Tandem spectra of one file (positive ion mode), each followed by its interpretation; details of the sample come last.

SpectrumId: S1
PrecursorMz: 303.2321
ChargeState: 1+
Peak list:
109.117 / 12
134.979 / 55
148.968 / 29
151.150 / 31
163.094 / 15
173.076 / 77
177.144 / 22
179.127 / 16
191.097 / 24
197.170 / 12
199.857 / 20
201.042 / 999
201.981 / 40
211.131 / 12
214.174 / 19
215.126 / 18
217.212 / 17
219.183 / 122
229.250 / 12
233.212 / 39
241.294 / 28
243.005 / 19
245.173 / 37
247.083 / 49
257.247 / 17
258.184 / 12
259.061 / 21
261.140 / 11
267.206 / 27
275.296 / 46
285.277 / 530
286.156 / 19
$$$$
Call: Ion formula C20H31O2+; adduct and structure open. A better scan would help confirm this. Some main peaks are unassigned, so the spectrum may be mixed. Eluted at 22.1 min.

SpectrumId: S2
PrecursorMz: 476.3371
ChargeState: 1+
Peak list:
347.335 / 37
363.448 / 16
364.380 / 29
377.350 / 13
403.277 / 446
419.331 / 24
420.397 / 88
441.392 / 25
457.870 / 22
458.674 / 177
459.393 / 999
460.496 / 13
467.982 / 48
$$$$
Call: Tentative composition C28H46NO5+. A better scan would help confirm this. Some main peaks are unassigned, so the spectrum may be mixed. Eluted at 22.0 min.

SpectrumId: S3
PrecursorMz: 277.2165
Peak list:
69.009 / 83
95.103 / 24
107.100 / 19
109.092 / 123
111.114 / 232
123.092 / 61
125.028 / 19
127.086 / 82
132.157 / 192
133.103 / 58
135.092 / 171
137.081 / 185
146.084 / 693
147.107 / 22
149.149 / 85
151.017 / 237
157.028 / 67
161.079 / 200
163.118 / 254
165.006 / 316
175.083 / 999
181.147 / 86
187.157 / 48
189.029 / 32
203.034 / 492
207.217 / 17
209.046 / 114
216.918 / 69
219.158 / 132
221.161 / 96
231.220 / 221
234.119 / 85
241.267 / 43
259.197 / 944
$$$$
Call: Tentative composition C18H29O2+. A better scan would help confirm this. Some main peaks are unassigned, so the spectrum may be mixed. Eluted at 22.3 min.

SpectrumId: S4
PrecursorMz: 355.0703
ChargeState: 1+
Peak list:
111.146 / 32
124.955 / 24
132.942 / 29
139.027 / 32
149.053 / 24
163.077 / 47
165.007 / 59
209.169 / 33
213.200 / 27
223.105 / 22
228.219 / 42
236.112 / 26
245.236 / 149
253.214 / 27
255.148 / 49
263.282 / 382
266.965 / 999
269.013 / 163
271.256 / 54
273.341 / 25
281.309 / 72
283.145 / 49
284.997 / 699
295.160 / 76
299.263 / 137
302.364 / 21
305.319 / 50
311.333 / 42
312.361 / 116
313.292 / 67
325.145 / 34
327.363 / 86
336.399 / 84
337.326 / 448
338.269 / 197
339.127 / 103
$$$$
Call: Likely siloxane background ion. A better scan would help confirm this. Confidence 0.93. Eluted at 21.9 min.

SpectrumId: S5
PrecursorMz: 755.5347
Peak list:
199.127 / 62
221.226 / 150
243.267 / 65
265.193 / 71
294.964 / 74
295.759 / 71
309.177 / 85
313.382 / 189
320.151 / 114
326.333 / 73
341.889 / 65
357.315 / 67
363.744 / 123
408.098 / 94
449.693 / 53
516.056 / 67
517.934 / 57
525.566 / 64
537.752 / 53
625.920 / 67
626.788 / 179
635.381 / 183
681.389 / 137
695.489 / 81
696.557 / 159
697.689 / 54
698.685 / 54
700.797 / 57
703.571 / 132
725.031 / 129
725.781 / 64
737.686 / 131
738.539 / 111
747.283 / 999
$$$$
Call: Tentative composition C41H76N2O8P+. A better scan would help confirm this. Some main peaks are unassigned, so the spectrum may be mixed. Eluted at 22.1 min.

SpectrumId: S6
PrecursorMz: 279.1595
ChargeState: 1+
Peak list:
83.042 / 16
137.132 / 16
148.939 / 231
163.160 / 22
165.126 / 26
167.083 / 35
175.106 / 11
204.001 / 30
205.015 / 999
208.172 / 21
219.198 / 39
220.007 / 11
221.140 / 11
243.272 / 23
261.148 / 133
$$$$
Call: Ion formula C16H23O4+; adduct and structure open. A better scan would help confirm this. Some main peaks are unassigned, so the spectrum may be mixed. Eluted at 22.2 min.

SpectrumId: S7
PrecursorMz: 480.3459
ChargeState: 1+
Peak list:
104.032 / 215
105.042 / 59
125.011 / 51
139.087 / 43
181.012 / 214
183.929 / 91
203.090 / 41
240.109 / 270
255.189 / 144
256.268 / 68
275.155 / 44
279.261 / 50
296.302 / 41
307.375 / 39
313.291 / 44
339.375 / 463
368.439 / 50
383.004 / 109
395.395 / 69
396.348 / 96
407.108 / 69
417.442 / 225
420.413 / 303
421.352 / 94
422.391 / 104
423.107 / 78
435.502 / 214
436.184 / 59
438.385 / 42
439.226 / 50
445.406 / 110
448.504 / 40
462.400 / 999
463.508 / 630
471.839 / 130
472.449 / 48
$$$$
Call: Ion formula C24H51NO6P+; adduct and structure open. A better scan would help confirm this. Some main peaks are unassigned, so the spectrum may be mixed. Eluted at 21.7 min.

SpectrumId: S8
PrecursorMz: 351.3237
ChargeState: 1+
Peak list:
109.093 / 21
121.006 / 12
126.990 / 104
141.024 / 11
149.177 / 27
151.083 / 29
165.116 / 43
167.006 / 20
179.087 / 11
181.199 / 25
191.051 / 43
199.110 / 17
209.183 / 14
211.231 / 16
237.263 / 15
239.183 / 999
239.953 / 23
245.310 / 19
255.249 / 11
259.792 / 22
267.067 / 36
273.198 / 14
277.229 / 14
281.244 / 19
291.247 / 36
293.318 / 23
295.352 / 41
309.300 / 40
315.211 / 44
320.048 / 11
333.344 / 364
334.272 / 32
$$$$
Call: Tentative composition C19H39N6+. A better scan would help confirm this. Some main peaks are unassigned, so the spectrum may be mixed. Eluted at 21.9 min.

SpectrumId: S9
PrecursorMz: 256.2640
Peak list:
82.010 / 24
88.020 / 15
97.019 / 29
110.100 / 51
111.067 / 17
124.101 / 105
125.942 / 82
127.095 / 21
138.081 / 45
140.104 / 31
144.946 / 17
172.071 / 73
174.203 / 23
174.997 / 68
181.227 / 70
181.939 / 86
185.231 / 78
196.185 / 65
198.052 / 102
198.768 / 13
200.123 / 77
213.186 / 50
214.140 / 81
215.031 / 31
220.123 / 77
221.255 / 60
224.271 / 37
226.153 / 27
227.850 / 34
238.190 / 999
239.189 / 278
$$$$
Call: Tentative composition C16H34NO+. Some main peaks are unassigned, so the spectrum may be mixed. Eluted at 22.0 min.

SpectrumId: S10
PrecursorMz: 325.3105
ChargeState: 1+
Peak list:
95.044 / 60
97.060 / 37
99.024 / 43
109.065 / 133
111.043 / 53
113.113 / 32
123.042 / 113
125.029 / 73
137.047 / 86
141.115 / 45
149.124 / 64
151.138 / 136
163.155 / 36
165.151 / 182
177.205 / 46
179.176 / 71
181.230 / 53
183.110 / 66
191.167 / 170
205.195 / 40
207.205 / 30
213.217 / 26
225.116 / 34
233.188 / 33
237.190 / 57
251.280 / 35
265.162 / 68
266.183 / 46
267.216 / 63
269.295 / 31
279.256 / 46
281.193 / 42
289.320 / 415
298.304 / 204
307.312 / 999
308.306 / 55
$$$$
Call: Ion formula C21H41O2+; adduct and structure open. A better scan would help confirm this. Some main peaks are unassigned, so the spectrum may be mixed. Eluted at 21.8 min.

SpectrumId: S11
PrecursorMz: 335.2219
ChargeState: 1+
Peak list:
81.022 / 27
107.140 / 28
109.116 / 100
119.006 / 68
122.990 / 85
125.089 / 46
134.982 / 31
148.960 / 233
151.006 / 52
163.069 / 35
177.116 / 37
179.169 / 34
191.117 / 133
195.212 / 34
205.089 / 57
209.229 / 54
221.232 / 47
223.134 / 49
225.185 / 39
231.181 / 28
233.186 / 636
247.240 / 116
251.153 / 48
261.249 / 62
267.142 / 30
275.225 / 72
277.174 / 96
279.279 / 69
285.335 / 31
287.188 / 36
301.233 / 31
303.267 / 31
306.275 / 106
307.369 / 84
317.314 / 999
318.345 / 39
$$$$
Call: Tentative composition C20H31O4+. Some main peaks are unassigned, so the spectrum may be mixed. Eluted at 22.0 min.

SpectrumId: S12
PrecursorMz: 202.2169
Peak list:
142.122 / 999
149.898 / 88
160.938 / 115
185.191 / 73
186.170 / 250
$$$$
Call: Ion formula C12H28NO+; adduct and structure open. Some main peaks are unassigned, so the spectrum may be mixed. Eluted at 21.8 min.

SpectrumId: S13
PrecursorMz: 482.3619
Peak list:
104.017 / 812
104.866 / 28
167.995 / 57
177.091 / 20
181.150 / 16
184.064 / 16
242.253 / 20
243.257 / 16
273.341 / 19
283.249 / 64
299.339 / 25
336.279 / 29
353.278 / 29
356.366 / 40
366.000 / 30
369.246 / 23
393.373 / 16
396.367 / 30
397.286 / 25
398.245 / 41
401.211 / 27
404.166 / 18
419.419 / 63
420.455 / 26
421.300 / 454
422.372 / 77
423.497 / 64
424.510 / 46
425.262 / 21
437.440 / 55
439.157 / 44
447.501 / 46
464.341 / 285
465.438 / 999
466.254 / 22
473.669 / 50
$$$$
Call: Ion formula C24H53NO6P+; adduct and structure open. A better scan would help confirm this. Some main peaks are unassigned, so the spectrum may be mixed. Eluted at 21.9 min.

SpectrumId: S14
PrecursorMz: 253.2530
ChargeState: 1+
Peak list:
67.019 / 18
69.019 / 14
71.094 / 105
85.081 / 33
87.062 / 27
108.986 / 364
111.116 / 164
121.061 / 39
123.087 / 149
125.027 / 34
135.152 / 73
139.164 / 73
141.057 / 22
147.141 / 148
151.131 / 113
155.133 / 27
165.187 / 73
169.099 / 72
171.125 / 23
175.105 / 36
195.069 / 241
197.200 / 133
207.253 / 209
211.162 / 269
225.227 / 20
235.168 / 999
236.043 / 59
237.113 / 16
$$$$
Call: Ion formula C17H33O+; adduct and structure open. A better scan would help confirm this. Some main peaks are unassigned, so the spectrum may be mixed. Eluted at 22.3 min.

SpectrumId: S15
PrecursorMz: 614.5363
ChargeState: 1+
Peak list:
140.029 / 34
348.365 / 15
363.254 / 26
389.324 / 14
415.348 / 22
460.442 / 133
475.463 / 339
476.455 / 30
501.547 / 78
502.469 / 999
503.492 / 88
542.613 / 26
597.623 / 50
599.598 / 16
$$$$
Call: Likely inorganic or metal-containing ion. A better scan would help confirm this. Confidence 0.72. Eluted at 21.8 min.

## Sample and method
Species: Homo sapiens
MS platform: LTQ Orbitrap Velos
Run details: method: lipidomics LC-MS/MS, positive mode, HSS T3, LTQ Orbitrap Velos; time: 0 h; material: primary lung fibroblasts; treatment: mock infection (no virus)
Study: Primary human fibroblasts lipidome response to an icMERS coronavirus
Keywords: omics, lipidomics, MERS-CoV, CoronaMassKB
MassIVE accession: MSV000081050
